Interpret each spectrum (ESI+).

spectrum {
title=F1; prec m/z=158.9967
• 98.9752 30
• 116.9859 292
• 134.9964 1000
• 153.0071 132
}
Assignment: Reads as metal adduct ion. Estimated probability 0.84. Observed at 11 s.

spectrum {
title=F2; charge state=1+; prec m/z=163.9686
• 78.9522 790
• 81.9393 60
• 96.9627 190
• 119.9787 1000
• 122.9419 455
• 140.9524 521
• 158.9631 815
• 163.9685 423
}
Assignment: Reads as inorganic or metal-containing ion. Estimated probability 0.80. Observed at 18 s.

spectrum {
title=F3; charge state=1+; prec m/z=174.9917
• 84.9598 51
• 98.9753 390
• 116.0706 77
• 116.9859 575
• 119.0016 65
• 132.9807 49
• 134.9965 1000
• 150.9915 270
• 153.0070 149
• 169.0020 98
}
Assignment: Probably not a sample metabolite as such: calcium adduct ion, CaC4H7O5+. Estimated probability 0.85. Observed at 18 s.

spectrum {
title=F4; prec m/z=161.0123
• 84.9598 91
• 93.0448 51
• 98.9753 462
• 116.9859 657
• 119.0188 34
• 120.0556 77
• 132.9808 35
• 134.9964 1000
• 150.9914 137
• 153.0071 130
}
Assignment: Probably not a sample metabolite as such: calcium adduct ion, CaC4H9O4+. Estimated probability 0.83. Observed at 19 s.

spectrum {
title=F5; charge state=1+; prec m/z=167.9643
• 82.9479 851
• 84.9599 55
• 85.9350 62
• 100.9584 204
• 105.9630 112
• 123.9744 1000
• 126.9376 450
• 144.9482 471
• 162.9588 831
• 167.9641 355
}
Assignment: Reads as inorganic or metal-containing ion. Estimated probability 0.80. Observed at 20 s.

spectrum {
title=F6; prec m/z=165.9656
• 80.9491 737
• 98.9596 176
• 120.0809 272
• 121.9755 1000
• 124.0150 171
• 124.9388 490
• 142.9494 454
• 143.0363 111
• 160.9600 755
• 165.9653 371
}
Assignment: Reads as inorganic or metal-containing ion. Estimated probability 0.80. Observed at 25 s.

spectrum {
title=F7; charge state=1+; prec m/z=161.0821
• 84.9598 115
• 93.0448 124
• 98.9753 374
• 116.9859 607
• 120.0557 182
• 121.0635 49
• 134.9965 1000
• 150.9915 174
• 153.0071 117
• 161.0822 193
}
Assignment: Composition C8H9N4+; not identified further. A better scan would help confirm this. Some main peaks are unassigned, so the spectrum may be mixed. Observed at 27 s.

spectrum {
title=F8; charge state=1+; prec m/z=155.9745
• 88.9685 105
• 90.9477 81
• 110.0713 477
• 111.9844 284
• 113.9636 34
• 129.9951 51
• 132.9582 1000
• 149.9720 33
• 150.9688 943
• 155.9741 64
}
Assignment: Reads as inorganic or metal-containing ion. Estimated probability 0.80. Observed at 29 s.

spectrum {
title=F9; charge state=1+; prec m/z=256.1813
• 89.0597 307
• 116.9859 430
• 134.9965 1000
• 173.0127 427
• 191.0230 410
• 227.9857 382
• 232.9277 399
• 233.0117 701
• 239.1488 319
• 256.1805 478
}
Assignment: Unknown. Observed at 29 s.

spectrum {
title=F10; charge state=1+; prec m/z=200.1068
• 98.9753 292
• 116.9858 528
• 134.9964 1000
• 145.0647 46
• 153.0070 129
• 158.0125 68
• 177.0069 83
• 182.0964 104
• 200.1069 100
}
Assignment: Tentative composition C13H14NO+. This spectrum alone may not be enough to confirm it. Some main peaks are unassigned, so the spectrum may be mixed. Observed at 30 s.

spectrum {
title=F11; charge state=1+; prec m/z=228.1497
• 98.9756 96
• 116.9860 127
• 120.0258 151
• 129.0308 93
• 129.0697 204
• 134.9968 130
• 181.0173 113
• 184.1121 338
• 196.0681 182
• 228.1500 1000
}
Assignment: Tentative composition C14H18N3+. Observed at 31 s.

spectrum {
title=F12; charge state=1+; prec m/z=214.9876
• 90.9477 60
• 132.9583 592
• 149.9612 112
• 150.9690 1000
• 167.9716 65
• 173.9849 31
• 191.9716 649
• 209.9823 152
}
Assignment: Reads as inorganic or metal-containing ion. Estimated probability 0.80. Observed at 31 s.

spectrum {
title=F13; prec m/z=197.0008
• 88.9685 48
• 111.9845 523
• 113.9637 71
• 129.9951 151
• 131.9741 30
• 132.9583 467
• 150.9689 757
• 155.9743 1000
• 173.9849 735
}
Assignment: Reads as inorganic or metal-containing ion. Estimated probability 0.80. Observed at 31 s.

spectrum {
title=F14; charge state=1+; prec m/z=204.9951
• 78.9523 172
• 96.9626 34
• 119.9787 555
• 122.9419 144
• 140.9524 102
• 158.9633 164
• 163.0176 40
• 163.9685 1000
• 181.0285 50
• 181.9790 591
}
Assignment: Reads as inorganic or metal-containing ion. Estimated probability 0.80. Observed at 32 s.

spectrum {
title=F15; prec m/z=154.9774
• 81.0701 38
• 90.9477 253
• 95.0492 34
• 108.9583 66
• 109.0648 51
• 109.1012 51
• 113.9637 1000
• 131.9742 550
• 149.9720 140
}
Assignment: Probably not a sample metabolite as such: iron adduct ion, FeC3H5N3O+. Estimated probability 0.96. Observed at 32 s.

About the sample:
Source given for the study: environmental samples
Mass spectrometer: Q Exactive
Preparation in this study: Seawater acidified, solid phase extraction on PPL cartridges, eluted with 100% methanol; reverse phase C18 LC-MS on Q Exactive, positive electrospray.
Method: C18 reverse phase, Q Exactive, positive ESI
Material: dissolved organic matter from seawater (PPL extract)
Extract: solid phase extraction (PPL), methanol
Dataset: Lab ETNP 2017 and 2018
Keywords: DOM, marine metabolomes
